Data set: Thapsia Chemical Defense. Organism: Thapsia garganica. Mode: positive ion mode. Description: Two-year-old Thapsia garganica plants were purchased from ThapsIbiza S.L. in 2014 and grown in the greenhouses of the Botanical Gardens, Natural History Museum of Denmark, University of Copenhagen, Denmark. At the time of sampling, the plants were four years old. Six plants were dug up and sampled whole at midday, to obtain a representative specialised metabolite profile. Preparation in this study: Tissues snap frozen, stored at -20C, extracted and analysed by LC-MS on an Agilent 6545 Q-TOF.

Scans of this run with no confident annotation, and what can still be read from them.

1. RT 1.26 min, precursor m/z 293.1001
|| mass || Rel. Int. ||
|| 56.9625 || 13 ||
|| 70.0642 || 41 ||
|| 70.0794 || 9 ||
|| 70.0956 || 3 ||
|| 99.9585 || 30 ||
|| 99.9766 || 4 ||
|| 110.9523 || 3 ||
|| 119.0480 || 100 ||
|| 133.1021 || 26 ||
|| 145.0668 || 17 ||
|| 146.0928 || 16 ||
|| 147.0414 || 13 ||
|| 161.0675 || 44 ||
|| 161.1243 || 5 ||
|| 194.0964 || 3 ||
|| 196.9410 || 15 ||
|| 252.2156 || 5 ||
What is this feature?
Precursor loses C6H10O4 to 147.0414. By mass alone: 133.1021 C10H13+, 70.0642 C4H8N+.

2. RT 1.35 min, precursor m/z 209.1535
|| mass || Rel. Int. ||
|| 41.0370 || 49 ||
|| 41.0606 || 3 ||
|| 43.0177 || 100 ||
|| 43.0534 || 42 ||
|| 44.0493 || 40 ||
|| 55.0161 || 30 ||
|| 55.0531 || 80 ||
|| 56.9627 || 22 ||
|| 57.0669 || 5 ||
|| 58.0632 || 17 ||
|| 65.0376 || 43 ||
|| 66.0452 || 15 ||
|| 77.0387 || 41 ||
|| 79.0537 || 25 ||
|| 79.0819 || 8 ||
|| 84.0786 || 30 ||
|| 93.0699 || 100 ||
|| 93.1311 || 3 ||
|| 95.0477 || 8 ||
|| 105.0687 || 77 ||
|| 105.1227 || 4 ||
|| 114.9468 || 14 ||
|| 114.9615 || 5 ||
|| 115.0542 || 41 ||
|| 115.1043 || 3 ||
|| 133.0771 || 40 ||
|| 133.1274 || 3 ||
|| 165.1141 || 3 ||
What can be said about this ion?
Ion C13H21O2+, likely [M+H]+ of C13H20O2; structure open.
Peaks: 43.0177: C2H3O+ loss of C11H18O; 43.0534: C3H7+ loss of C10H14O2; 55.0531: C4H7+ loss of C9H14O2; 65.0376: C5H5+ loss of C8H16O2; 77.0387: C6H5+ loss of C7H16O2; 79.0537: C6H7+ loss of C7H14O2; 93.0699: C7H9+ loss of C6H12O2; 105.0687: C8H9+ loss of C5H12O2

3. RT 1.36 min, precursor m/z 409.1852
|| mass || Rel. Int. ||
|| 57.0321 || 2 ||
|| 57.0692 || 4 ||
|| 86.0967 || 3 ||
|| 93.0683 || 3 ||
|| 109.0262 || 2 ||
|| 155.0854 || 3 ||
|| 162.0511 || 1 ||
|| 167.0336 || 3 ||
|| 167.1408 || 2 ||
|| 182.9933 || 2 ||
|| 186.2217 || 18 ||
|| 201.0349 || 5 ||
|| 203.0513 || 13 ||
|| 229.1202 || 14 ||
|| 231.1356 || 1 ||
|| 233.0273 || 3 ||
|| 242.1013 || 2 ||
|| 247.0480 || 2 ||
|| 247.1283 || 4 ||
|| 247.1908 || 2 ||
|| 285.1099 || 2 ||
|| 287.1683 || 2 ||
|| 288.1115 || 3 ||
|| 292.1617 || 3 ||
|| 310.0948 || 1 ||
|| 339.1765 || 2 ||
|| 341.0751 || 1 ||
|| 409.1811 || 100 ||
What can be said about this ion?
Precursor loses C6H12O6 to 229.1202. By mass alone: 155.0854 C12H11+, 86.0967 C5H12N+, 57.0692 C4H9+.

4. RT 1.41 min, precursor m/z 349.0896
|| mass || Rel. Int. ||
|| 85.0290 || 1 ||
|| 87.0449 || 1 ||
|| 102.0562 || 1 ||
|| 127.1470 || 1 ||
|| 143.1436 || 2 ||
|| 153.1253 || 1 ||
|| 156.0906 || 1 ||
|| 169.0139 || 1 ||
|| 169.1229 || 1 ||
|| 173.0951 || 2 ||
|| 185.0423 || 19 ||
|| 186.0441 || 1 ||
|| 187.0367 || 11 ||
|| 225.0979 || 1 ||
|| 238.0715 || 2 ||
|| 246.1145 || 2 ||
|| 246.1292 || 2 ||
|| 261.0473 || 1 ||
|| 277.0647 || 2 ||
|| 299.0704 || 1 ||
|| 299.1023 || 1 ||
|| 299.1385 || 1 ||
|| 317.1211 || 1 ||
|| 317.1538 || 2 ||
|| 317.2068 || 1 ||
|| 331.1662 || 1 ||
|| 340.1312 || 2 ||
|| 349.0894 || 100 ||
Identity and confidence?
Ion C15H18NaO8+, likely [M+Na]+ of C15H18O8; structure open.
Peaks: 85.0290: C4H5O2+; 87.0449: C4H7O2+; 169.0139: C7H5O5+ loss of C8H13NaO3; 173.0951: C12H13O+ loss of C3H5NaO7; 185.0423: C6H10NaO5+ loss of C9H8O3; 187.0367: C9H8NaO3+ loss of C6H10O5; 349.0894: precursor

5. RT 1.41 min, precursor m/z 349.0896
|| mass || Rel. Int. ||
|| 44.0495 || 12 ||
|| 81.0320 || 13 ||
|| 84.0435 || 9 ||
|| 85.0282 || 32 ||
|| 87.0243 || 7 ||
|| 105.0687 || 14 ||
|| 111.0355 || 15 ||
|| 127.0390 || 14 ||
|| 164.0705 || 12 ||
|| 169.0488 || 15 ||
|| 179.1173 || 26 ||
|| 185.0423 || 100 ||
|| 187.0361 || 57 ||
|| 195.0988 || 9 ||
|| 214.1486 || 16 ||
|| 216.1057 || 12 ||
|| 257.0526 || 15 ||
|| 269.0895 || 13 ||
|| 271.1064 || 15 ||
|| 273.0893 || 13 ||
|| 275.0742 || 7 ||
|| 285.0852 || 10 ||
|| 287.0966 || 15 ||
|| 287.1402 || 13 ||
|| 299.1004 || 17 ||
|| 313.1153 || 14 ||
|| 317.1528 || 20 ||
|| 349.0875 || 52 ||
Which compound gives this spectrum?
Ion C15H18NaO8+, likely [M+Na]+ of C15H18O8; structure open.
Peaks: 81.0320: C3H6NaO+; 85.0282: C4H5O2+; 105.0687: C8H9+; 127.0390: C6H7O3+; 169.0488: C8H9O4+ loss of C7H9NaO4; 185.0423: C6H10NaO5+ loss of C9H8O3; 187.0361: C9H8NaO3+ loss of C6H10O5; 349.0875: precursor
Structure candidates for C15H18O8 [M+Na]+, most likely first: O=C(O)C=Cc1ccccc1OC1OC(CO)C(O)C(O)C1O, p=7%; O=C(C=C(O)c1ccccc1)OC1OC(CO)C(O)C(O)C1O, p=6%; O=C(O)C=Cc1ccc(OC2OC(CO)C(O)C(O)C2O)cc1, p=4%; none of these, p=83%

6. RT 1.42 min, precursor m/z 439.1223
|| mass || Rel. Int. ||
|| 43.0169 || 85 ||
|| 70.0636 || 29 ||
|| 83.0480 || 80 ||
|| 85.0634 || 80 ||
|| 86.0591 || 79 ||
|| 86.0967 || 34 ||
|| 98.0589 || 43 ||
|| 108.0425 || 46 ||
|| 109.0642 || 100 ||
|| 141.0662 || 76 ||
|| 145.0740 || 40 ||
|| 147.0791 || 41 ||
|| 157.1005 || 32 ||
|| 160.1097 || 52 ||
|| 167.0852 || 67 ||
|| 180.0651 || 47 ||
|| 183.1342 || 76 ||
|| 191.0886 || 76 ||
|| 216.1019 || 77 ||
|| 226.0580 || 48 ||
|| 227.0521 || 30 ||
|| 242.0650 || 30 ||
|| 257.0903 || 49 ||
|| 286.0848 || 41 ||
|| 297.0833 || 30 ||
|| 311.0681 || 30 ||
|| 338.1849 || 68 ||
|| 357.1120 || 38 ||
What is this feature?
By mass alone: 157.1005 C12H13+, 86.0967 C5H12N+, 86.0591 C4H8NO+, 43.0169 C2H3O+.

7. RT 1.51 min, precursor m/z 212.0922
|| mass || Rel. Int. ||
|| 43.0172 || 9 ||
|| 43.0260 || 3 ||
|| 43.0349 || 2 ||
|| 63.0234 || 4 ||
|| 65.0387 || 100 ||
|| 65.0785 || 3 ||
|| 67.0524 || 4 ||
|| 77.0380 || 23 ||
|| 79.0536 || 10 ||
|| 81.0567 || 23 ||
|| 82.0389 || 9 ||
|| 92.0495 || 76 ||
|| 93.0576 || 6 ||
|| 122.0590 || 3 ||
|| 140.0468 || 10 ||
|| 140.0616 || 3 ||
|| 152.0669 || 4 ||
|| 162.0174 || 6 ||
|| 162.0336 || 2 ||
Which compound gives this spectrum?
Tentative composition C10H14NO4+.
Peaks: 43.0172: C2H3O+ loss of C8H11NO3; 63.0234: C5H3+ loss of C5H11NO4; 65.0387: C5H5+ loss of C5H9NO4; 77.0380: C6H5+ loss of C4H9NO4; 79.0536: C6H7+ loss of C4H7NO4; 92.0495: C6H6N+ loss of C4H8O4

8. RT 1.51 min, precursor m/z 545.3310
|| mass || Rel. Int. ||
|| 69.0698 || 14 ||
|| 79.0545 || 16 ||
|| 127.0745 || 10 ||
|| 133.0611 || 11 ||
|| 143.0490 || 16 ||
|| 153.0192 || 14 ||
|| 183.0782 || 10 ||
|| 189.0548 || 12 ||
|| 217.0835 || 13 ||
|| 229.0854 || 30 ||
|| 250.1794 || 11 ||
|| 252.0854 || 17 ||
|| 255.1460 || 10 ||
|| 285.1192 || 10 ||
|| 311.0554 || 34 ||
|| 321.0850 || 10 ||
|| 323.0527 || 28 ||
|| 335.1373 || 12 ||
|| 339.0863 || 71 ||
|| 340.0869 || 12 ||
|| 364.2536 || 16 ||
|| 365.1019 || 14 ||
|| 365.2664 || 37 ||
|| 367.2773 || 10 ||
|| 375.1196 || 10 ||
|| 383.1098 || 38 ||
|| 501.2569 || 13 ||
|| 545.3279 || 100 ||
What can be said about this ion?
Precursor loses C6H12O6 to 365.2664. By mass alone: 79.0545 C6H7+, 69.0698 C5H9+.

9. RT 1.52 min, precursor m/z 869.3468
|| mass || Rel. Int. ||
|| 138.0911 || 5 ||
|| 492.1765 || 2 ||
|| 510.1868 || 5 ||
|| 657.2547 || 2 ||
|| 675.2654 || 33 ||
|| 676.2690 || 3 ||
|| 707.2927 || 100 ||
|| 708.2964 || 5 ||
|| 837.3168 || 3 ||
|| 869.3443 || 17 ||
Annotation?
Ion C42H53N4O16+, likely [M+H]+ of C42H52N4O16; structure open.
Peaks: 138.0911: C8H12NO+; 707.2927: C36H43N4O11+ loss of C6H10O5; 869.3443: precursor

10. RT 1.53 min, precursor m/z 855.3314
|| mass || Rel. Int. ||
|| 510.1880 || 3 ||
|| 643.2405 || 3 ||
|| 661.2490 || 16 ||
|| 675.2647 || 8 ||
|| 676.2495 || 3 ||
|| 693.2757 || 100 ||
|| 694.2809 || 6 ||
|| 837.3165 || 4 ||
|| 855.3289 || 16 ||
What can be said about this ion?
Ion C41H51N4O16+, likely [M+H]+ of C41H50N4O16; structure open. This scan alone may not settle the call.
Peaks: 675.2647: C35H39N4O10+ loss of C6H12O6; 693.2757: C35H41N4O11+ loss of C6H10O5; 855.3289: precursor

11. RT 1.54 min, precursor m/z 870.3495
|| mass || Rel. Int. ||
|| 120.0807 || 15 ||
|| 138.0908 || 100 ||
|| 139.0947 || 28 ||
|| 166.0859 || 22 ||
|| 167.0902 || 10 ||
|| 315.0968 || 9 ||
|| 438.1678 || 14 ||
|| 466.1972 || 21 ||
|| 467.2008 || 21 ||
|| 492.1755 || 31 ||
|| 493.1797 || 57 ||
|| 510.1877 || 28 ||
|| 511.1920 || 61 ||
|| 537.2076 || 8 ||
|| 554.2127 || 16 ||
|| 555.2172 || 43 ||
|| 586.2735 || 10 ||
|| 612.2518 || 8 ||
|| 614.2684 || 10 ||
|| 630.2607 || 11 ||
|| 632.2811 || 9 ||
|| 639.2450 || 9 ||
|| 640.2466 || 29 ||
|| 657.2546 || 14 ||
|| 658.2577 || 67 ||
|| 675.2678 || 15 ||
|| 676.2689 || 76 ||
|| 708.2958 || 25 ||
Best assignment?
Ion C42H53N4O16+, likely [M+H]+ of C42H52N4O16; structure open. Likely class: Tetrapyrroles and derivatives. What was isolated is the M+1 isotope of that ion.

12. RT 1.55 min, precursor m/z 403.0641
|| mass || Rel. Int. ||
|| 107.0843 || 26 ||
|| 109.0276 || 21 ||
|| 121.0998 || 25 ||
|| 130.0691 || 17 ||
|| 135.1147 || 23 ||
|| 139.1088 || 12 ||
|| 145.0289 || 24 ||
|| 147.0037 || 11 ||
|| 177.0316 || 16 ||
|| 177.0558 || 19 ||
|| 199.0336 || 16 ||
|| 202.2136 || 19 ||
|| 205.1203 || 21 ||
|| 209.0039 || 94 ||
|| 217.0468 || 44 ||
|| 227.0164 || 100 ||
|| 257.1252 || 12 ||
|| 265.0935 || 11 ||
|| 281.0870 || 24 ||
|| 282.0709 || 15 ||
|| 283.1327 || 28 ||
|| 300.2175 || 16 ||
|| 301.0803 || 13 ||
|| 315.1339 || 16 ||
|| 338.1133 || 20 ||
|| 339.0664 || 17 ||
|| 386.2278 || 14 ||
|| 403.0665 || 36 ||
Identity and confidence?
The ion is C17H16NaO10+. This scan alone may not settle the call.

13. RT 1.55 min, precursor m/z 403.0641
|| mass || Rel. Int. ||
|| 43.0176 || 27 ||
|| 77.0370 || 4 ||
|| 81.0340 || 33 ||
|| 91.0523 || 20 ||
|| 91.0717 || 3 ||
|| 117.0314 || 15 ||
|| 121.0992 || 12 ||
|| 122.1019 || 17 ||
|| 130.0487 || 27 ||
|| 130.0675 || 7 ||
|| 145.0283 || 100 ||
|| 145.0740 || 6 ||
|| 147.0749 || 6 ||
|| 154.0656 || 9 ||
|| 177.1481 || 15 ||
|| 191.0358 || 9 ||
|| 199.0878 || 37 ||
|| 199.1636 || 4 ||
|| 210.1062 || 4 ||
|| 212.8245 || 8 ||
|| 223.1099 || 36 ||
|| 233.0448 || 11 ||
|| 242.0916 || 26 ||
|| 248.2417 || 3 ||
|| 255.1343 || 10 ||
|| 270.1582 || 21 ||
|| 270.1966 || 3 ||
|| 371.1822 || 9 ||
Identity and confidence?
Ion C17H16NaO10+, likely [M+Na]+ of C17H16O10; structure open. This scan alone may not settle the call.
Peaks: 43.0176: C2H3O+; 81.0340: C5H5O+; 117.0314: C6H6NaO+; 145.0283: C9H5O2+; 233.0448: C12H9O5+ loss of C5H7NaO5

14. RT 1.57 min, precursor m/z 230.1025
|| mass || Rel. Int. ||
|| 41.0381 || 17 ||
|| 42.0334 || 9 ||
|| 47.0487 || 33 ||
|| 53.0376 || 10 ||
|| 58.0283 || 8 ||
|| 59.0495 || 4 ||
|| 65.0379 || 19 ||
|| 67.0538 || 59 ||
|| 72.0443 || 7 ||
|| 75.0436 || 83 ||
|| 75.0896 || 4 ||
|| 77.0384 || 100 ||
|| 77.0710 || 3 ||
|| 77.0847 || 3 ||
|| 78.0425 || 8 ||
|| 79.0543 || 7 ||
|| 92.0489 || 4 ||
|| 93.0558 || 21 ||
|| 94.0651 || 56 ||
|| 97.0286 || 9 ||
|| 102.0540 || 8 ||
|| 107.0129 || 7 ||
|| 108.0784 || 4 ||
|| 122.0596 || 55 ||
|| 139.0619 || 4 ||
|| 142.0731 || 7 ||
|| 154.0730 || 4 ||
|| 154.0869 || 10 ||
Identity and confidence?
Ion C10H16NO5+, likely [M+H]+ of C10H15NO5; structure open.
Peaks: 41.0381: C3H5+ loss of C7H11NO5; 42.0334: C2H4N+ loss of C8H12O5; 47.0487: C2H7O+ loss of C8H9NO4; 53.0376: C4H5+ loss of C6H11NO5; 58.0283: C2H4NO+ loss of C8H12O4; 65.0379: C5H5+ loss of C5H11NO5; 67.0538: C5H7+ loss of C5H9NO5; 72.0443: C3H6NO+ loss of C7H10O4; 75.0436: C3H7O2+ loss of C7H9NO3; 77.0384: C6H5+ loss of C4H11NO5; 79.0543: C6H7+ loss of C4H9NO5; 94.0651: C6H8N+ loss of C4H8O5; 97.0286: C5H5O2+ loss of C5H11NO3; 102.0540: C4H8NO2+ loss of C6H8O3; 122.0596: C7H8NO+ loss of C3H8O4; 154.0869: C8H12NO2+ loss of C2H4O3

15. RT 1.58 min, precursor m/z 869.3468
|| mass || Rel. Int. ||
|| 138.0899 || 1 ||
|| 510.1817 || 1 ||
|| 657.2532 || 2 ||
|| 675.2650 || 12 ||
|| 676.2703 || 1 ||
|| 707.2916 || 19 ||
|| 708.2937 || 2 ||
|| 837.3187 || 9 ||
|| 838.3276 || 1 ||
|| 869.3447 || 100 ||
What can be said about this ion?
Ion C42H53N4O16+, likely [M+H]+ of C42H52N4O16; structure open.
Peaks: 707.2916: C36H43N4O11+ loss of C6H10O5; 837.3187: C41H49N4O15+ loss of CH4O; 869.3447: precursor

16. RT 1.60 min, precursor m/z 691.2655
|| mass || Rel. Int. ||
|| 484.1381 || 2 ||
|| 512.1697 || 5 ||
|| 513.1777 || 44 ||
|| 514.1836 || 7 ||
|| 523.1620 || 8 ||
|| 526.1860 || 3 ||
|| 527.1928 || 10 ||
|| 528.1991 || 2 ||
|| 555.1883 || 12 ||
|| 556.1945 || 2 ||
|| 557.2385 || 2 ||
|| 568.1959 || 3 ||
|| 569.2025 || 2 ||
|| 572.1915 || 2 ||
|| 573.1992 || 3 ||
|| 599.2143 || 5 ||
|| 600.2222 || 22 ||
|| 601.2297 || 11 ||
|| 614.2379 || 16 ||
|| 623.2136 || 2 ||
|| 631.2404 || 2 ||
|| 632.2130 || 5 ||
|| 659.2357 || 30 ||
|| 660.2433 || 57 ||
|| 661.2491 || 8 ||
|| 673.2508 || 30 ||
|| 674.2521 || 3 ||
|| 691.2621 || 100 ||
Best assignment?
Precursor loses H2O to 673.2508, CH4O to 659.2357. Candidate ion formulas, none certain: C38H40N2NaO9+, score 0.09.

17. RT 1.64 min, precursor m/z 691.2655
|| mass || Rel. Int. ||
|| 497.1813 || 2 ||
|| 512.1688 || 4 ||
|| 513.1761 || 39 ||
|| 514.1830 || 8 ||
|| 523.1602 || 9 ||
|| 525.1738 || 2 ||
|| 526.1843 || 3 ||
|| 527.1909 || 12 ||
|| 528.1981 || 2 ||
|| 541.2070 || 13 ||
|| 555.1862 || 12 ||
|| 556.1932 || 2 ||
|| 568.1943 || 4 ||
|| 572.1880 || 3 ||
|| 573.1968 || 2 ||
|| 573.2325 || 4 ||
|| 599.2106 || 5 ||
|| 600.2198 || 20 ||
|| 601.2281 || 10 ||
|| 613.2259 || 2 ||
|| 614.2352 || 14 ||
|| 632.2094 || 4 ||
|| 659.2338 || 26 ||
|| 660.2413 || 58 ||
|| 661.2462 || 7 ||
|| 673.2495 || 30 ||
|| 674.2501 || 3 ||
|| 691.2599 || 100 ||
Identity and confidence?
Candidate ion formulas, none certain: C38H40N2NaO9+, score 0.08.

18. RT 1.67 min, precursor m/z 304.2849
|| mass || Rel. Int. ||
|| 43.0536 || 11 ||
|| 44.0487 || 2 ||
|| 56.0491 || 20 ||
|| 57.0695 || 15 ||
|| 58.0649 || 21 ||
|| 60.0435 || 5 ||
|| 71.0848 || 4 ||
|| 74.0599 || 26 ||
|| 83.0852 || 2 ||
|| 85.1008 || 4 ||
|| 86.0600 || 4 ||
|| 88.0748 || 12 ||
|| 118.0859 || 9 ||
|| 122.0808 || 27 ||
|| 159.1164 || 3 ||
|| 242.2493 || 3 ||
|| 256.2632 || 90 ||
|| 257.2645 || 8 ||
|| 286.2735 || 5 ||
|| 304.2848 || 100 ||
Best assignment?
Tentatively N,N-bis(2-hydroxyethyl)tridecan-1-amine oxide, CCCCCCCCCCCCC[N+]([O-])(CCO)CCO or a related isomer (C17H37NO3, [M+H]+).
Peaks: 43.0536: C3H7+; 56.0491: C3H6N+; 57.0695: C4H9+; 58.0649: C3H8N+; 60.0435: C2H6NO+; 71.0848: C5H11+; 74.0599: C3H8NO+; 85.1008: C6H13+; 86.0600: C4H8NO+; 88.0748: C4H10NO+; 118.0859: C5H12NO2+ loss of C12H26O; 122.0808: C4H12NO3+ loss of C13H26; 256.2632: C16H34NO+ loss of CH4O2; 286.2735: C17H36NO2+ loss of H2O; 304.2848: precursor
Structure candidates for C17H37NO3 [M+H]+, most likely first: N,N-bis(2-hydroxyethyl)tridecan-1-amine oxide, CCCCCCCCCCCCC[N+]([O-])(CCO)CCO, p=54%; none of these, p=46%

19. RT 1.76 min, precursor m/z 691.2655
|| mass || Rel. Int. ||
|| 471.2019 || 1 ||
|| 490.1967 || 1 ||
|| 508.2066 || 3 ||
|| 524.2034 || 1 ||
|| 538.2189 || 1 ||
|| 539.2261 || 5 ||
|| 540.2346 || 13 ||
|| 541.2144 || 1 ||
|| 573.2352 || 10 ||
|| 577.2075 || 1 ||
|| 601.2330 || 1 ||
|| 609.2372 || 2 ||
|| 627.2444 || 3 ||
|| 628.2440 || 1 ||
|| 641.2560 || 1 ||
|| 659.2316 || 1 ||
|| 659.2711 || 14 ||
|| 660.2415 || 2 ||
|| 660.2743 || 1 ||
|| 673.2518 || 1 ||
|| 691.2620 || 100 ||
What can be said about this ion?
Candidate ion formulas, none certain: C40H39N2O9+, score 0.11; C38H40N2NaO9+, score 0.10.
